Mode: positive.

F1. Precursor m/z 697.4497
≤ 5 %: [284.125 [C12H18N3O5+] 229.155 [C11H21N2O3+] 279.207 [C16H27N2O2+] 410.240 283.128 [C13H19N2O5+] 302.151 [C16H20N3O3+] 168.102 [C9H14NO2+] 211.108 [C10H15N2O3+] 244.138]
5–25 %: [203.139 [C9H19N2O3+] 243.134 [C11H19N2O4+] 303.239 [C14H31N4O3+] 362.217 177.091 [C11H13O2+] 380.226 497.333 [C25H45N4O6+] 185.129 [C9H17N2O2+] 579.340 [C29H47N4O8+] 229.119 183.113 [C9H15N2O2+] 202.127 401.240 [C18H33N4O6+]]
25–60 %: [201.124 319.235 [C14H31N4O4+] 135.081 [C9H11O+]]
> 60 %: [697.451 [C34H61N6O9+ (precursor)] 379.223 361.212]
Result: Tentative composition C34H61N6O9+. Eluted at 208 s.
Candidates for C34H60N6O9 [M+H]+, with the chance of each: CC(=O)N(O)CCCCCNC(=O)CCC(=O)N(O)CCCCCNC(=O)CCC(=O)N(O)CCCCCNC(=O)CC1CC2CCC1C2 15%; other 85%

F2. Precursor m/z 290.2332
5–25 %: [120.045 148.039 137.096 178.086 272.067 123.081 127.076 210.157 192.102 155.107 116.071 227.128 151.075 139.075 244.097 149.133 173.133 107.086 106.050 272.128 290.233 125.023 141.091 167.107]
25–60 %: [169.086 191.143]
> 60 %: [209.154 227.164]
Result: By mass alone: 116.071 C5H10NO2+, 106.050 C3H8NO3+. Tentative formulas, best first: C15H32NO4+ (69% of fragment height). Eluted at 203 s.

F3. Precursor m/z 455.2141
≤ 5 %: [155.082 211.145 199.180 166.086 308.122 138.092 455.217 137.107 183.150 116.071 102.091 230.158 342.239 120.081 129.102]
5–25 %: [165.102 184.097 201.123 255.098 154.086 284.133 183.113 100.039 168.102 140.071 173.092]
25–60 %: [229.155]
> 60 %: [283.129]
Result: By mass alone: 173.092 C7H13N2O3+, 165.102 C9H13N2O+, 154.086 C8H12NO2+, 140.071 C7H10NO2+, 100.039 C4H6NO2+. Tentative formulas, best first: C20H31N4O8+ (100% of fragment height). Eluted at 207 s.

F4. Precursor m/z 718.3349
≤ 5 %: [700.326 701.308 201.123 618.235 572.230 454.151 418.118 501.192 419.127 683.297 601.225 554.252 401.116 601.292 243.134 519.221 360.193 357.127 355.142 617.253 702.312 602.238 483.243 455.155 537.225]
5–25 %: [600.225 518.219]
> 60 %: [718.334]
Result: Precursor loses NH3 to 701.308, H2O to 700.326, H2O + NH3 to 683.297. Eluted at 214 s.

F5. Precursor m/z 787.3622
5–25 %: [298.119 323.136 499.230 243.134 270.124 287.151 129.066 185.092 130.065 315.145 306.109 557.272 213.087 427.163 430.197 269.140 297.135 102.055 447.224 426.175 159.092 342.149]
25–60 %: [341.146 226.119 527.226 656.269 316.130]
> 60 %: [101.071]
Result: By mass alone: 159.092 C10H11N2+, 130.065 C9H8N+, 129.066 C5H9N2O2+, 102.055 C4H8NO2+, 101.071 C4H9N2O+. Eluted at 209 s.

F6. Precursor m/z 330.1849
≤ 5 %: [246.099 227.085 145.080 267.153 116.071 217.101 267.171 128.053 314.162 201.124]
5–25 %: [330.185 [C15H28N3O3S+ (precursor)] 131.028 [C4H7N2OS+] 313.158 [C15H25N2O3S+] 153.102 [C8H13N2O+] 156.084 [C8H14NS+] 200.094 290.139]
> 60 %: [199.090 [C9H15N2OS+] 245.096 [C10H17N2O3S+]]
Result: Tentative composition C15H28N3O3S+. Eluted at 214 s.

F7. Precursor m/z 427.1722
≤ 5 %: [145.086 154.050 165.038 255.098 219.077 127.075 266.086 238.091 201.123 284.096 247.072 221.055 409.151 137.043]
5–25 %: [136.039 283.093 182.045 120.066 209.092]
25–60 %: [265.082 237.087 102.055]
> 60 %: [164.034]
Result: By mass alone: 120.066 C4H10NO3+, 102.055 C4H8NO2+. Tentative formulas, best first: C19H27N2O9+ (90% of fragment height). Eluted at 202 s.

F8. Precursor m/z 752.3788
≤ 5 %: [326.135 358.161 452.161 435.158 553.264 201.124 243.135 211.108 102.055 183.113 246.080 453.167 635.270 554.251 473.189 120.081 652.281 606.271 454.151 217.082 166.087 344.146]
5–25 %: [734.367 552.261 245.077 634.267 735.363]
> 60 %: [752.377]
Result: By mass alone: 166.087 C9H12NO2+, 120.081 C8H10N+, 102.055 C4H8NO2+. Eluted at 204 s.

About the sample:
Sample origin: Streptomyces sp.
MS platform: Q Exactive
Sample metadata: extract: methanol; medium: ISP-2 agar; time: 14 days; material: culture extract; method: C18 reversed phase, positive mode DDA, Q Exactive
Title: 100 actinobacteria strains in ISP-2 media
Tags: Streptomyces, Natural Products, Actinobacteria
